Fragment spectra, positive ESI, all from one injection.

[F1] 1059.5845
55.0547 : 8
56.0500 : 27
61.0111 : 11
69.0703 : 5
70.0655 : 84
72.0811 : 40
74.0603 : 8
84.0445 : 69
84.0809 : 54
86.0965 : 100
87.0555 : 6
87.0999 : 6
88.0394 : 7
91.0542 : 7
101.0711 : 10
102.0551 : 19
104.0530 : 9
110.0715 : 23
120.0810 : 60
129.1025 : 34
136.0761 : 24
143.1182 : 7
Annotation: Low-mass fragments fit 143.1182 C7H15N2O+, 136.0761 C8H10NO+, 129.1025 C6H13N2O+, 120.0810 C8H10N+, 110.0715 C5H8N3+, 102.0551 C4H8NO2+, 101.0711 C4H9N2O+, 91.0542 C7H7+, 88.0394 C3H6NO2+, 87.0555 C3H7N2O+, 86.0965 C5H12N+, 84.0809 C5H10N+, 84.0445 C4H6NO+, 74.0603 C3H8NO+, 72.0811 C4H10N+, 70.0655 C4H8N+, 69.0703 C5H9+, 56.0500 C3H6N+, 55.0547 C4H7+. No formula scored well. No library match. Eluted at 3.7 min.

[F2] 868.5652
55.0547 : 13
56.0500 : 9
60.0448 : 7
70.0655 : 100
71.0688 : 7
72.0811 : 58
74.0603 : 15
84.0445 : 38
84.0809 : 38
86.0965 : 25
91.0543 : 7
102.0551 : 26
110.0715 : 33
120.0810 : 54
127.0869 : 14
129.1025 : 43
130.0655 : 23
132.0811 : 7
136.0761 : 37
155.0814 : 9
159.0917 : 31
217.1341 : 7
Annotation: Low-mass fragments fit 159.0917 C10H11N2+, 155.0814 C7H11N2O2+, 136.0761 C8H10NO+, 132.0811 C9H10N+, 130.0655 C9H8N+, 129.1025 C6H13N2O+, 127.0869 C6H11N2O+, 120.0810 C8H10N+, 110.0715 C5H8N3+, 102.0551 C4H8NO2+, 91.0543 C7H7+, 86.0965 C5H12N+, 84.0809 C5H10N+, 84.0445 C4H6NO+, 74.0603 C3H8NO+, 72.0811 C4H10N+, 70.0655 C4H8N+, 60.0448 C2H6NO+, 56.0500 C3H6N+, 55.0547 C4H7+. No formula scored well. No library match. Eluted at 3.7 min.

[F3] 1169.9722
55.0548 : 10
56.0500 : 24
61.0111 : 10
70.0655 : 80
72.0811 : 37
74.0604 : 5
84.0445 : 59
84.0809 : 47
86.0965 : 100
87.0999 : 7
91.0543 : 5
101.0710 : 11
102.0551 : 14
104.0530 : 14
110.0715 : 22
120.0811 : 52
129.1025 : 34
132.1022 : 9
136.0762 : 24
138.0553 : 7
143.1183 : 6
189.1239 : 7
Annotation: Low-mass fragments fit 143.1183 C7H15N2O+, 138.0553 C7H8NO2+, 136.0762 C8H10NO+, 132.1022 C6H14NO2+, 129.1025 C6H13N2O+, 120.0811 C8H10N+, 110.0715 C5H8N3+, 102.0551 C4H8NO2+, 101.0710 C4H9N2O+, 86.0965 C5H12N+, 84.0809 C5H10N+, 84.0445 C4H6NO+, 74.0604 C3H8NO+, 72.0811 C4H10N+, 70.0655 C4H8N+, 56.0500 C3H6N+, 55.0548 C4H7+. No formula scored well. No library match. Eluted at 3.8 min.

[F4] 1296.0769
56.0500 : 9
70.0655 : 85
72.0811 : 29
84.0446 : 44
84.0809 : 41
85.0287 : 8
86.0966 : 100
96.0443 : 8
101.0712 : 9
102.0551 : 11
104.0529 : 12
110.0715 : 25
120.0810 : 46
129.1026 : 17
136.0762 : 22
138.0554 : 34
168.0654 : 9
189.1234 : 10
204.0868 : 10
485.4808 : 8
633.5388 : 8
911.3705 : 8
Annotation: Low-mass fragments fit 168.0654 C8H10NO3+, 138.0554 C7H8NO2+, 136.0762 C8H10NO+, 129.1026 C6H13N2O+, 120.0810 C8H10N+, 110.0715 C5H8N3+, 102.0551 C4H8NO2+, 101.0712 C4H9N2O+, 96.0443 C5H6NO+, 86.0966 C5H12N+, 85.0287 C4H5O2+, 84.0809 C5H10N+, 84.0446 C4H6NO+, 72.0811 C4H10N+, 70.0655 C4H8N+, 56.0500 C3H6N+. No formula scored well. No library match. Eluted at 3.9 min.

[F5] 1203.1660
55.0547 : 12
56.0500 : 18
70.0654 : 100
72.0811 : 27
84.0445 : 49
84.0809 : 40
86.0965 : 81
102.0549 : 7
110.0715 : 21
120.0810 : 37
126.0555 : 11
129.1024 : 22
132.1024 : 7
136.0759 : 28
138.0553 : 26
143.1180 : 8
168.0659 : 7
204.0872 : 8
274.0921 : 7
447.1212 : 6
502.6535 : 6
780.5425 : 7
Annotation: Low-mass fragments fit 168.0659 C8H10NO3+, 143.1180 C7H15N2O+, 138.0553 C7H8NO2+, 136.0759 C8H10NO+, 132.1024 C6H14NO2+, 129.1024 C6H13N2O+, 126.0555 C6H8NO2+, 120.0810 C8H10N+, 110.0715 C5H8N3+, 102.0549 C4H8NO2+, 86.0965 C5H12N+, 84.0809 C5H10N+, 84.0445 C4H6NO+, 72.0811 C4H10N+, 70.0654 C4H8N+, 56.0500 C3H6N+, 55.0547 C4H7+. No formula scored well. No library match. Eluted at 4.0 min.

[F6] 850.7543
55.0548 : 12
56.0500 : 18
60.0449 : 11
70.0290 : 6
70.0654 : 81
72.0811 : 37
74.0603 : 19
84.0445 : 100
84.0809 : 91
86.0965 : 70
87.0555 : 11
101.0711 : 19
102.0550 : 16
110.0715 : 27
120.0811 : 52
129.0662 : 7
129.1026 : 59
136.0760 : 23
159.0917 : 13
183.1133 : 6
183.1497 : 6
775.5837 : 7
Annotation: Low-mass fragments fit 159.0917 C10H11N2+, 136.0760 C8H10NO+, 129.1026 C6H13N2O+, 129.0662 C5H9N2O2+, 120.0811 C8H10N+, 110.0715 C5H8N3+, 102.0550 C4H8NO2+, 101.0711 C4H9N2O+, 87.0555 C3H7N2O+, 86.0965 C5H12N+, 84.0809 C5H10N+, 84.0445 C4H6NO+, 74.0603 C3H8NO+, 72.0811 C4H10N+, 70.0654 C4H8N+, 70.0290 C3H4NO+, 60.0449 C2H6NO+, 56.0500 C3H6N+, 55.0548 C4H7+. No formula scored well. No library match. Eluted at 4.2 min.

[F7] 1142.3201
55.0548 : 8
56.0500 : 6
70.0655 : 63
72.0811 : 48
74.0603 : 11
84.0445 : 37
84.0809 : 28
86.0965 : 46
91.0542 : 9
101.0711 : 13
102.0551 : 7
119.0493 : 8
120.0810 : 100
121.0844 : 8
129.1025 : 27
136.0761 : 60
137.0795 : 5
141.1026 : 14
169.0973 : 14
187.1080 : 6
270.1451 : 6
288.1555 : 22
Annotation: Low-mass fragments fit 169.0973 C8H13N2O2+, 141.1026 C7H13N2O+, 136.0761 C8H10NO+, 129.1025 C6H13N2O+, 120.0810 C8H10N+, 102.0551 C4H8NO2+, 101.0711 C4H9N2O+, 91.0542 C7H7+, 86.0965 C5H12N+, 84.0809 C5H10N+, 84.0445 C4H6NO+, 74.0603 C3H8NO+, 72.0811 C4H10N+, 70.0655 C4H8N+, 56.0500 C3H6N+, 55.0548 C4H7+. No formula scored well. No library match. Eluted at 4.6 min.

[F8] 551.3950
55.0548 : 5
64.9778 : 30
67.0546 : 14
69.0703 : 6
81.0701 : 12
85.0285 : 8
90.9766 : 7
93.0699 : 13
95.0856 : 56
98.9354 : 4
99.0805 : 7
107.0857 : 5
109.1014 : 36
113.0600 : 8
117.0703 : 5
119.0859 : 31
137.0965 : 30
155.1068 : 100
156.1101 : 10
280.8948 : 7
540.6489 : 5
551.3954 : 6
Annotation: Candidate ion formulas, none certain: C32H55O7+ (80% of fragment height). If C32H55O7+: assigned ions: 155.1068 C9H15O2+, 137.0965 C9H13O+, 119.0859 C9H11+, 117.0703 C9H9+, 113.0600 C6H9O2+, 109.1014 C8H13+, 107.0857 C8H11+, 99.0805 C6H11O+, 95.0856 C7H11+, 93.0699 C7H9+, 85.0285 C4H5O2+, 81.0701 C6H9+, 69.0703 C5H9+, 67.0546 C5H7+, 55.0548 C4H7+. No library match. Eluted at 6.0 min.

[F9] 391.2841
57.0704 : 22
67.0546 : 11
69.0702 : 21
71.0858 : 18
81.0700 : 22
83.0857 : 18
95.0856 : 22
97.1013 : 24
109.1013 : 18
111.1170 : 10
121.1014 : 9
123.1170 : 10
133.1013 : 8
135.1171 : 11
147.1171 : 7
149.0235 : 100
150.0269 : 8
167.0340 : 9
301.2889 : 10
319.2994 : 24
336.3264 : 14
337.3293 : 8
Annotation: C24H39O4+; most likely C24H38O4 as [M+H]+. No structure assigned. Estimated probability 0.85. Eluted at 6.4 min.
Peak formulas, by exact mass: 57.0704 = C4H9+ | 67.0546 = C5H7+ | 69.0702 = C5H9+ | 71.0858 = C5H11+ | 81.0700 = C6H9+ | 83.0857 = C6H11+ | 95.0856 = C7H11+ | 97.1013 = C7H13+ | 109.1013 = C8H13+ | 111.1170 = C8H15+ | 121.1014 = C9H13+ | 123.1170 = C9H15+ | 133.1013 = C10H13+ | 135.1171 = C10H15+ | 147.1171 = C11H15+ | 149.0235 = C8H5O3+ | 167.0340 = C8H7O4+ | 301.2889 = C22H37+ | 319.2994 = C22H39O+

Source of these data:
Species: Homo sapiens
Acquired on: Q Exactive
Study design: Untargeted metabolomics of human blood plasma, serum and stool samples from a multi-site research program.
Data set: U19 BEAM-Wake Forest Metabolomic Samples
Tags: Serum, Plasma, Fecal
